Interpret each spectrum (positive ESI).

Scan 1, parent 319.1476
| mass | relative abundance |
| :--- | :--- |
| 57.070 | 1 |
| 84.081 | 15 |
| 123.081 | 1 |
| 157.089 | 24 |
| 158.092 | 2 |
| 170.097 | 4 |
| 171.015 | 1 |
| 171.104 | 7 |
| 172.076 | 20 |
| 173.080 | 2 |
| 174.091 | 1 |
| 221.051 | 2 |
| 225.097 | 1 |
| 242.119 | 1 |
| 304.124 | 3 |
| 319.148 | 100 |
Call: Likely N,N-dimethyl-5-piperidin-1-ylsulfonylnaphthalen-1-amine, CN(C)c1cccc2c(S(=O)(=O)N3CCCCC3)cccc12 (C17H22N2O2S, [M+H]+). Estimated probability 0.74. Retention time: 33.0 min.
Possible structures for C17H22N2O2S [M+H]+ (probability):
- N,N-dimethyl-5-piperidin-1-ylsulfonylnaphthalen-1-amine, CN(C)c1cccc2c(S(=O)(=O)N3CCCCC3)cccc12: 0.74
- something else: 0.26
Peak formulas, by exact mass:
- 84.081 = C5H10N+ tetrahydropyridinium (piperidine type)
- 157.089 = C11H11N+•
- 172.076 = C11H10NO+
- 319.148 = precursor

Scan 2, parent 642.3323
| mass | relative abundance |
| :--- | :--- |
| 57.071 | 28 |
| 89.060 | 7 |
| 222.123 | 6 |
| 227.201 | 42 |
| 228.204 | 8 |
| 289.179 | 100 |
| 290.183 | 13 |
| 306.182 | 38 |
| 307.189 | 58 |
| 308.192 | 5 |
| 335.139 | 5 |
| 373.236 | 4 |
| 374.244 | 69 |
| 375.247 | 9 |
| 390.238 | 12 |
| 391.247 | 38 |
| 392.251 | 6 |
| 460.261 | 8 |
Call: Tentative composition C33H48N5O6S+. Another ion of the same compound would help confirm this. Estimated probability 0.64. Retention time: 33.0 min.
Peak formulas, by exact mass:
- 57.071 = C4H9+
- 227.201 = C14H27O2+
- 289.179 = C16H23N3O2+•
- 306.182 = C16H24N3O3+
- 307.189 = C16H25N3O3+•
- 335.139 = C12H23N4O5S+
- 373.236 = C18H33N2O6+
- 374.244 = C21H32N3O3+
- 390.238 = C16H32N5O6+
- 391.247 = C27H35S+

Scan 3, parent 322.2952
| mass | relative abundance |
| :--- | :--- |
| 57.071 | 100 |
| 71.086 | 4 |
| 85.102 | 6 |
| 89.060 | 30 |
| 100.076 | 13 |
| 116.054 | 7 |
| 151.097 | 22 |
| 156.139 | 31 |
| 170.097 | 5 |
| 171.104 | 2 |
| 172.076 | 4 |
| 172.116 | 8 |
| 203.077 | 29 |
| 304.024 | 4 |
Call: Tentative composition C17H40NO4+. Estimated probability 0.57. Retention time: 33.0 min.
Peak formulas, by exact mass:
- 57.071 = C4H9+
- 71.086 = C5H11+
- 85.102 = C6H13+
- 151.097 = C6H15O4+
- 156.139 = C9H18NO+

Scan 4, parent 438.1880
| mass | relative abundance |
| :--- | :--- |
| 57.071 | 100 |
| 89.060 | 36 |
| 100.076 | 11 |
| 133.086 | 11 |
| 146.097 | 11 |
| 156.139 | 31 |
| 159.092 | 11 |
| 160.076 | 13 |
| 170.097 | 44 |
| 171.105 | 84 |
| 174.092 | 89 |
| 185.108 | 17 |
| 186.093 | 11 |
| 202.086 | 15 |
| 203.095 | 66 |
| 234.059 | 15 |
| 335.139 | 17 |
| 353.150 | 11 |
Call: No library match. Tentative formulas, best first: C20H28N3O8+, score 0.40. Fragments with one fitting formula: 159.092 C10H11N2+, 146.097 C10H12N+, 100.076 C5H10NO+, 89.060 C4H9O2+, 57.071 C4H9+. Possible markers: 89.060 (polyethylene glycol unit). Retention time: 33.0 min.

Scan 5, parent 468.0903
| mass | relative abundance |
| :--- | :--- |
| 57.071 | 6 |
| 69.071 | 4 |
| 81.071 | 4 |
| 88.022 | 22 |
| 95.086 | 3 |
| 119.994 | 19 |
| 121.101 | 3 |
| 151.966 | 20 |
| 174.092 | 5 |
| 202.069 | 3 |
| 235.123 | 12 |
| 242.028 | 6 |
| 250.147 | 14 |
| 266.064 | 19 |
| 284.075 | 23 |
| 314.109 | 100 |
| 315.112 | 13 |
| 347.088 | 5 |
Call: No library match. Tentative formulas, best first: C19H22N3O7S2+, score 0.61. The first would be C19H21N3O7S2 as [M+H]+. Assuming C19H22N3O7S2+: fragments: 347.088 C16H15N2O7+, 151.966 C2H2NO5S+, 88.022 C3H6NS+, 57.071 C4H9+. Retention time: 33.0 min.

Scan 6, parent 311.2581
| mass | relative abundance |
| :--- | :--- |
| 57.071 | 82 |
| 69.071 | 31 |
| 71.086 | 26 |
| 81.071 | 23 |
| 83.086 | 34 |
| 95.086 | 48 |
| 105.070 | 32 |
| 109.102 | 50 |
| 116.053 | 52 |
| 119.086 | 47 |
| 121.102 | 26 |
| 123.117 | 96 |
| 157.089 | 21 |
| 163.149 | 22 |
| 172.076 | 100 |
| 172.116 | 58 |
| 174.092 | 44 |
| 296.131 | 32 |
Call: The ion is C19H35O3+. Estimated probability 0.98. Retention time: 33.0 min.
Peak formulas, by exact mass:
- 57.071 = C4H9+
- 69.071 = C5H9+
- 71.086 = C5H11+
- 81.071 = C6H9+
- 83.086 = C6H11+
- 95.086 = C7H11+
- 105.070 = C8H9+
- 109.102 = C8H13+
- 119.086 = C9H11+
- 121.102 = C9H13+
- 123.117 = C9H15+
- 163.149 = C12H19+

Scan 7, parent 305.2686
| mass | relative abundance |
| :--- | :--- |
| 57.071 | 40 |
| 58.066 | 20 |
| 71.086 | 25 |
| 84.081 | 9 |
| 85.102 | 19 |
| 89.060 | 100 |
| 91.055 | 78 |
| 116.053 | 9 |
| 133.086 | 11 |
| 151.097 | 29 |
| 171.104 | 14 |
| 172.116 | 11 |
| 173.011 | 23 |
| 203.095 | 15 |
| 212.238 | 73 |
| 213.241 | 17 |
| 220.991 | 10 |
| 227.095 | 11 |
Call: [M+H]+ of C17H36O4; a weak lead is 2-[2-(2-undecoxyethoxy)ethoxy]ethanol, CCCCCCCCCCCOCCOCCOCCO or something close to it. Class: Organooxygen compounds. Estimated probability 0.50. Retention time: 33.0 min.
Peak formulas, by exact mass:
- 57.071 = C4H9+
- 71.086 = C5H11+
- 85.102 = C6H13+
- 91.055 = C7H7+
- 151.097 = C6H15O4+

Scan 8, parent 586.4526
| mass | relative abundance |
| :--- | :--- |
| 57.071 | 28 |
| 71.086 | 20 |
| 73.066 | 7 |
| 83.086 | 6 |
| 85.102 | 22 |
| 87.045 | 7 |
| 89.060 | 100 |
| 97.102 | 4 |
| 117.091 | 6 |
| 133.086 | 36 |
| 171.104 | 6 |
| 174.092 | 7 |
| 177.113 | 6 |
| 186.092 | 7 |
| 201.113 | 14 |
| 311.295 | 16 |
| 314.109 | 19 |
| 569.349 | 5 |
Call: [M+NH4]+ of C29H60O10; a weak lead is CCCCCCCCCCCOCCOCCOCCOCCOCCOCCOCCOCCOCCO or something close to it. Estimated probability 0.57. Retention time: 33.0 min.
Possible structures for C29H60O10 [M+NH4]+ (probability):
- CCCCCCCCCCCOCCOCCOCCOCCOCCOCCOCCOCCOCCO: 0.57
- something else: 0.43
Peak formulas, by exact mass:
- 57.071 = C4H9+
- 71.086 = C5H11+
- 73.066 = C4H9O+
- 83.086 = C6H11+
- 85.102 = C6H13+
- 87.045 = C4H7O2+
- 89.060 = C4H9O2+
- 97.102 = C7H13+
- 117.091 = C6H13O2+
- 133.086 = C6H13O3+
- 177.113 = C8H17O4+
- 186.092 = C12H12NO+
- 201.113 = C10H17O4+
- 311.295 = C20H39O2+

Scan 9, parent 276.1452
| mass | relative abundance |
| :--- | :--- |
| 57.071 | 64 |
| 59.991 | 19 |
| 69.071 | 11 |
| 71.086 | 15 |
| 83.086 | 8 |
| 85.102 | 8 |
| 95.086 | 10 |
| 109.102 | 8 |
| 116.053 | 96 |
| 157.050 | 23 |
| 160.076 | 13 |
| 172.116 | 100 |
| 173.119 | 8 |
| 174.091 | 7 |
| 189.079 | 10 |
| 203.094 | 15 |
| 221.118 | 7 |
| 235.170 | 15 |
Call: Tentative composition C13H26NOS2+. This scan alone may not settle the call. Estimated probability 0.80. Retention time: 33.0 min.
Possible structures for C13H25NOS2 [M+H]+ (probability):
- CCCCN(CCCC)C(=S)SCCC(C)=O (in silico): 0.15
- something else: 0.85
Peak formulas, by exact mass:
- 57.071 = C4H9+
- 59.991 = CH2NS+
- 69.071 = C5H9+
- 71.086 = C5H11+
- 83.086 = C6H11+
- 85.102 = C6H13+
- 95.086 = C7H11+
- 109.102 = C8H13+
- 116.053 = C5H10NS+
- 172.116 = C9H18NS+

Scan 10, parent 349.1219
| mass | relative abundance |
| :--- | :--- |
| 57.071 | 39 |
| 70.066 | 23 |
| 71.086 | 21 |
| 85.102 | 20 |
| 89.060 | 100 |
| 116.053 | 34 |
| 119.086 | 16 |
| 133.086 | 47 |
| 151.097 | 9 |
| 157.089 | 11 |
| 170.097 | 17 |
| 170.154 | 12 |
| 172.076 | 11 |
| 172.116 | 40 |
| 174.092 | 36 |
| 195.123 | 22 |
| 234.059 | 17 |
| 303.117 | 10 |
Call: Likely CN(C)c1cccc2c(S(=O)(=O)N3CCCC3C(=O)O)cccc12 (C17H20N2O4S, [M+H]+). Estimated probability 0.78. Retention time: 33.1 min.
Possible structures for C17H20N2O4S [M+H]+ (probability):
- CN(C)c1cccc2c(S(=O)(=O)N3CCCC3C(=O)O)cccc12: 0.78
- something else: 0.22
Peak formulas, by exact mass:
- 57.071 = C4H9+
- 70.066 = C4H8N+ pyrrolinium (proline/pyrrolidine immonium)
- 71.086 = C5H11+
- 85.102 = C6H13+
- 116.053 = C5H10NS+
- 119.086 = C9H11+
- 151.097 = C6H15O4+
- 157.089 = C11H11N+•
- 172.076 = C11H10NO+
- 234.059 = C12H12NO2S+
- 303.117 = C16H19N2O2S+

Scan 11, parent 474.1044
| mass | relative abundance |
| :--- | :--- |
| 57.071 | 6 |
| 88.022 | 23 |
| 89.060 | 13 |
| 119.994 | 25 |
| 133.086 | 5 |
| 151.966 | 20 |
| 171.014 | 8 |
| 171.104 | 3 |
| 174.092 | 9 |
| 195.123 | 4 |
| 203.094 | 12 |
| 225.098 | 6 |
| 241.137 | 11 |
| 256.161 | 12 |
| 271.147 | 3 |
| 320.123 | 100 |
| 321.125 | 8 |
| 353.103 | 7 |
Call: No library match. Formula: undetermined. Fragments with one fitting formula: 89.060 C4H9O2+, 57.071 C4H9+. Retention time: 33.1 min.

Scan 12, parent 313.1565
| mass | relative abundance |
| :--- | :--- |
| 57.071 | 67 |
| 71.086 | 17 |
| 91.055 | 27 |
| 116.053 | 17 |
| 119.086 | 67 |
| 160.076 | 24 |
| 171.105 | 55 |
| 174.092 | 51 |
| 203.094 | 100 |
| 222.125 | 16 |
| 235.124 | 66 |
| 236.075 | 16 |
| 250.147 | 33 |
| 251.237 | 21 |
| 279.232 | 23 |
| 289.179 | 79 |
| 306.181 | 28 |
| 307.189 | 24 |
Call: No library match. Formula: undetermined. Fragments with one fitting formula: 119.086 C9H11+, 91.055 C7H7+, 71.086 C5H11+, 57.071 C4H9+. Possible markers: 91.055 (benzyl or tropylium). Retention time: 33.1 min.

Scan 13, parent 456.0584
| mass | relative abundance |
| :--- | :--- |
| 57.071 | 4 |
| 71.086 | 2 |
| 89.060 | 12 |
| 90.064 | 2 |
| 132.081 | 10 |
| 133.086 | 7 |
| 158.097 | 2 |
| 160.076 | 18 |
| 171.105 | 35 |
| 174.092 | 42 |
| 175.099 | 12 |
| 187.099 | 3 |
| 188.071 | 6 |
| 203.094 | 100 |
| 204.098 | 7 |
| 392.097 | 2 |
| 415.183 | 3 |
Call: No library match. Tentative formulas, best first: C22H18NO6S2+, score 0.09. Fragments with one fitting formula: 132.081 C9H10N+, 89.060 C4H9O2+. Retention time: 33.1 min.

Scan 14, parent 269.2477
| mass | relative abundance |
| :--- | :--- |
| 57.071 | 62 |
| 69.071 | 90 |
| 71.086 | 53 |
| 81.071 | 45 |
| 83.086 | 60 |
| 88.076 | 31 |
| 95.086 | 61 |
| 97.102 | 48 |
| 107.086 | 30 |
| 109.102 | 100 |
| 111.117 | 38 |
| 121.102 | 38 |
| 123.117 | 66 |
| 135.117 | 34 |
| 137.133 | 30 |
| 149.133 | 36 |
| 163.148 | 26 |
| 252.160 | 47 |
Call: C17H33O2+; most likely C17H32O2 as [M+H]+. No structure assigned. Estimated probability 0.84. Retention time: 33.1 min.
Possible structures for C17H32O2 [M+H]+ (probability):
- CC(O)CC1C(C)(O)CCC2C(C)(C)CCCC21C: 0.16
- something else: 0.84
Peak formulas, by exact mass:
- 57.071 = C4H9+
- 69.071 = C5H9+
- 71.086 = C5H11+
- 81.071 = C6H9+
- 83.086 = C6H11+
- 95.086 = C7H11+
- 97.102 = C7H13+
- 107.086 = C8H11+
- 109.102 = C8H13+
- 111.117 = C8H15+
- 121.102 = C9H13+
- 123.117 = C9H15+
- 135.117 = C10H15+
- 137.133 = C10H17+

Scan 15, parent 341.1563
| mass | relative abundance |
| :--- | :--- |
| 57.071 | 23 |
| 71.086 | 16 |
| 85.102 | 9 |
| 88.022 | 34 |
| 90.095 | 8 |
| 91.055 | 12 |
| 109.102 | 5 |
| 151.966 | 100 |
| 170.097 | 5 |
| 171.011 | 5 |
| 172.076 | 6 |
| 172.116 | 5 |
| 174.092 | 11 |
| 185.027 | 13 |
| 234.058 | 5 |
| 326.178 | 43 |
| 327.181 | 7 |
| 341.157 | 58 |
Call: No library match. Formula: undetermined. Fragments with one fitting formula: 109.102 C8H13+, 91.055 C7H7+, 85.102 C6H13+, 71.086 C5H11+, 57.071 C4H9+. Retention time: 33.1 min.

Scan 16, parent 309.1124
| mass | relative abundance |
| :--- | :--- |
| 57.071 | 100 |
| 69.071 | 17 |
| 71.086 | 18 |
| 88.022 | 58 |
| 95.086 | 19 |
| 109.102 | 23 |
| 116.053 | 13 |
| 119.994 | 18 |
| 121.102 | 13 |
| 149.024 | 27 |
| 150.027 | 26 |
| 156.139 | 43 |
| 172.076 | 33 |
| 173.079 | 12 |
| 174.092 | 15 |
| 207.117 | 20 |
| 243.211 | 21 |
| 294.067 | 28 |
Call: Tentative composition C19H17O4+. Retention time: 33.1 min.

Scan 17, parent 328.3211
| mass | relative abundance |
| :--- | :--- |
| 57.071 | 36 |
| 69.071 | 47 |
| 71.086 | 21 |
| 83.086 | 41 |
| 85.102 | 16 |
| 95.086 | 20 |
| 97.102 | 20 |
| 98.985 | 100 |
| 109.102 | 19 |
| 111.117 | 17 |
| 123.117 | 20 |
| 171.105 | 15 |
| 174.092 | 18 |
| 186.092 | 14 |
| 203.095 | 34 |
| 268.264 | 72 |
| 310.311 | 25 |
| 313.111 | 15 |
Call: The ion is C20H42NO2+. Estimated probability 0.99. Retention time: 33.1 min.
Peak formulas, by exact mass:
- 57.071 = C4H9+
- 69.071 = C5H9+
- 71.086 = C5H11+
- 83.086 = C6H11+
- 85.102 = C6H13+
- 95.086 = C7H11+
- 97.102 = C7H13+
- 109.102 = C8H13+
- 111.117 = C8H15+
- 123.117 = C9H15+
- 268.264 = C17H34NO+
- 310.311 = C20H40NO+

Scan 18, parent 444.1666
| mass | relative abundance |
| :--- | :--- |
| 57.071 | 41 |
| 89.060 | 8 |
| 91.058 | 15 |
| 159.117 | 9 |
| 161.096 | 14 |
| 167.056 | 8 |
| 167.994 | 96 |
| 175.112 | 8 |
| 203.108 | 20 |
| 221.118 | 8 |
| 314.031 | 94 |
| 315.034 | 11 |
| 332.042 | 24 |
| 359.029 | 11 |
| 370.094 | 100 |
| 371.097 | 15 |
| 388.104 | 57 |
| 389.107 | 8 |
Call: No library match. Tentative formulas, best first: C23H26NO8+, score 0.74; C24H30NO3S2+, score 0.13. Assuming C23H26NO8+: fragments: 388.104 C19H18NO8+, 370.094 C19H16NO7+, 332.042 C15H10NO8+, 314.031 C15H8NO7+, 221.118 C13H17O3+, 203.108 C13H15O2+, 175.112 C12H15O+, 167.056 C5H11O6+, 161.096 C11H13O+, 159.117 C12H15+, 89.060 C4H9O2+, 57.071 C4H9+. Neutral losses: C4H8 to 388.104. Retention time: 33.1 min.

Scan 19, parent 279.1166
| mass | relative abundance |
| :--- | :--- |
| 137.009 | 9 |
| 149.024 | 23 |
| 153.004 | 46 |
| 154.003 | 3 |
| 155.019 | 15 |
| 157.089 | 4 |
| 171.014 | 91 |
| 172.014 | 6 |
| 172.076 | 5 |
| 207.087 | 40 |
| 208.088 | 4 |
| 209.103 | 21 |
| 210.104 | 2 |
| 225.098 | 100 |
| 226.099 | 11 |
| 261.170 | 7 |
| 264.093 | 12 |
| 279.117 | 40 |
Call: C14H19N2O2S+; most likely C14H18N2O2S as [M+H]+. No structure assigned. Some main peaks are unassigned, so the spectrum may be mixed. Retention time: 33.1 min.

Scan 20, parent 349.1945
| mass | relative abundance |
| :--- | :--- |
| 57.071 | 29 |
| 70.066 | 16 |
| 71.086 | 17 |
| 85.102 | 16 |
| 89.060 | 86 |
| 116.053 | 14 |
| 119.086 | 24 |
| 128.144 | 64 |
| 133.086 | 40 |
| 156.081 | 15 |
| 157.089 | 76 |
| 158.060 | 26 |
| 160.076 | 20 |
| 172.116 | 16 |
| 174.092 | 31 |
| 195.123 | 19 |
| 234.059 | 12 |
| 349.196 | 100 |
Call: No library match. Formula: undetermined. Fragments with one fitting formula: 156.081 C11H10N+, 128.144 C8H18N+, 119.086 C9H11+, 89.060 C4H9O2+, 85.102 C6H13+, 71.086 C5H11+, 70.066 C4H8N+, 57.071 C4H9+. Possible markers: 89.060 (polyethylene glycol unit), 70.066 (proline immonium). Retention time: 33.1 min.

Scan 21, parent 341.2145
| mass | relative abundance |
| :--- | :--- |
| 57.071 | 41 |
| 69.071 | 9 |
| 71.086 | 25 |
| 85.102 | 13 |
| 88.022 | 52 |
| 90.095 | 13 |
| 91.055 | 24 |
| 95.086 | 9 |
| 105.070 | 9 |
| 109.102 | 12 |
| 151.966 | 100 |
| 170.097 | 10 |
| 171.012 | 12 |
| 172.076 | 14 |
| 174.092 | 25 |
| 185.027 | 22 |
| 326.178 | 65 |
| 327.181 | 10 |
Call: Tentative composition C19H33O3S+. Retention time: 33.1 min.

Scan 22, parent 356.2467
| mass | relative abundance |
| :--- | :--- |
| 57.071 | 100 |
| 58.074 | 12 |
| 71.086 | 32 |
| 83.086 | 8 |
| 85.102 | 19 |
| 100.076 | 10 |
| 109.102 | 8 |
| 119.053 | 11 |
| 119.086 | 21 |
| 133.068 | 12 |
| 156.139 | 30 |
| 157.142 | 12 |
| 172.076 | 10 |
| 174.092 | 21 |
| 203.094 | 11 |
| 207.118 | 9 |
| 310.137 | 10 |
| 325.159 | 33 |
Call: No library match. Formula: undetermined. Fragments with one fitting formula: 119.086 C9H11+, 109.102 C8H13+, 100.076 C5H10NO+, 85.102 C6H13+, 83.086 C6H11+, 71.086 C5H11+, 57.071 C4H9+. Retention time: 33.1 min.

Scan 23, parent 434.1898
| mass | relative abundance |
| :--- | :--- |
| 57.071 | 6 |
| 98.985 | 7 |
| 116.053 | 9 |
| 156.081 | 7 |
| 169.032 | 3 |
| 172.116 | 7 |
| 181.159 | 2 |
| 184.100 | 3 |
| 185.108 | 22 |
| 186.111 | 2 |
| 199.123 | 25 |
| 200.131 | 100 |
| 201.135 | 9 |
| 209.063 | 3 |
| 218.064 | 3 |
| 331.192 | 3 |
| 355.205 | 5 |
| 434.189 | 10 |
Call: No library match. Tentative formulas, best first: C25H28N3O2S+, score 0.39. Fragments with one fitting formula: 156.081 C11H10N+, 57.071 C4H9+. Retention time: 33.1 min.

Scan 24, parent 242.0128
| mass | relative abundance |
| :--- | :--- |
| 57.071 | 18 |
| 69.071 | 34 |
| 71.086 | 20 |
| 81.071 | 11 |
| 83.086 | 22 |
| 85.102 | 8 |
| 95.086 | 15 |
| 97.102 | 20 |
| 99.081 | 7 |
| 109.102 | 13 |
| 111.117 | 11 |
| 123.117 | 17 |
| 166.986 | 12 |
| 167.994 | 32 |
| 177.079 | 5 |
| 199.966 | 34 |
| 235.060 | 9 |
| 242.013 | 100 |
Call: Tentative composition C10H12NS3+. Retention time: 33.1 min.

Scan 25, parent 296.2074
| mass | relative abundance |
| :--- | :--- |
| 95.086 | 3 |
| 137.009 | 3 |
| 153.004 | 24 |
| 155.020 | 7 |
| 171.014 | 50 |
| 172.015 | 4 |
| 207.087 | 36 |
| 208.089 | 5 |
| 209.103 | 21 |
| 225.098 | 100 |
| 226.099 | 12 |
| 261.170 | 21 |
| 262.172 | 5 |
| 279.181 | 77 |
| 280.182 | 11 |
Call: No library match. Formula: undetermined. Neutral losses: NH3 to 279.181, H2O + NH3 to 261.170. Retention time: 33.1 min.

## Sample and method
Source given for the study: environmental samples
This injection: method: amino acid targeted analysis; material: fracking fluid
Project: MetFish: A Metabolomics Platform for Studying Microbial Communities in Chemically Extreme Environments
